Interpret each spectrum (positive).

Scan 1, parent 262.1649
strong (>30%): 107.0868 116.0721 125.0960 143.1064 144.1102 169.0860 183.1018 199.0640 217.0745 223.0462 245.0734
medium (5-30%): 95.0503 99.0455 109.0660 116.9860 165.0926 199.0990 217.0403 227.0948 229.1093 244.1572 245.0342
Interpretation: Tentative composition C12H24NO5+. A better scan would help confirm this. tR 0.9 min.

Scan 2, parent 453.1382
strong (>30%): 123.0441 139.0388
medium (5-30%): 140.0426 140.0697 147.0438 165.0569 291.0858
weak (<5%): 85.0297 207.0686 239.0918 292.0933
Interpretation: Tentatively Catechin 7-O-glucopyranoside, OCC1OC(Oc2cc(O)c3c(c2)OC(c2ccc(O)c(O)c2)C(O)C3)C(O)C(O)C1O or a related isomer (C21H24O11, [M+H]+). Likely class: Flavonoids. tR 0.9 min.
Chance of each structure for C21H24O11 [M+H]+: Catechin 7-O-glucopyranoside, OCC1OC(Oc2cc(O)c3c(c2)OC(c2ccc(O)c(O)c2)C(O)C3)C(O)C(O)C1O, p=0.50; Catechin-5-O-glucoside, OCC1OC(Oc2cc(O)cc3c2CC(O)C(c2ccc(O)c(O)c2)O3)C(O)C(O)C1O, p=0.17; Catechin 4'-O-glucopyranoside, OCC1OC(Oc2ccc(C3Oc4cc(O)cc(O)c4CC3O)cc2O)C(O)C(O)C1O, p=0.07; Catechin 3'-glucoside, OCC1OC(Oc2cc(C3Oc4cc(O)cc(O)c4CC3O)ccc2O)C(O)C(O)C1O, p=0.05; none of these, p=0.21
Assigned peaks: m/z 291.0858 C15H15O6+ (loss of C6H10O5); m/z 147.0438 C9H7O2+; m/z 139.0388 C7H7O3+; m/z 123.0441 C7H7O2+

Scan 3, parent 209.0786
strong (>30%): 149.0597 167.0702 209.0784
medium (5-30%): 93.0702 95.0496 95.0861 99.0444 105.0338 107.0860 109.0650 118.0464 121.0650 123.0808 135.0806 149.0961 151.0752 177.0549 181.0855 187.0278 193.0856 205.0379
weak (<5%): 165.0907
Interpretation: C9H14NaO4+; most likely C9H14O4 as [M+Na]+. No structure assigned. This ion alone may not settle the call. tR 0.9 min.
Assigned peaks: m/z 209.0784 C9H14NaO4+ (precursor); m/z 167.0702 C9H11O3+ (loss of H3NaO); m/z 151.0752 C9H11O2+ (loss of H3NaO2); m/z 149.0597 C9H9O2+ (loss of H5NaO2); m/z 121.0650 C8H9O+ (loss of CH5NaO3); m/z 109.0650 C7H9O+ (loss of C2H5NaO3); m/z 107.0860 C8H11+ (loss of CH3NaO4); m/z 105.0338 C7H5O+ (loss of C2H9NaO3); m/z 99.0444 C5H7O2+ (loss of C4H7NaO2); m/z 95.0861 C7H11+ (loss of C2H3NaO4); m/z 95.0496 C6H7O+ (loss of C3H7NaO3); m/z 93.0702 C7H9+ (loss of C2H5NaO4)

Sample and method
Source given for the study: drinking fountain
Acquired on: Q Exactive
Preparation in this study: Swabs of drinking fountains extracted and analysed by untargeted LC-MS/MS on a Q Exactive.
Material: drinking fountain swab
Setting: public drinking fountain
Project: Wide MS Course Human Habitat Group 5
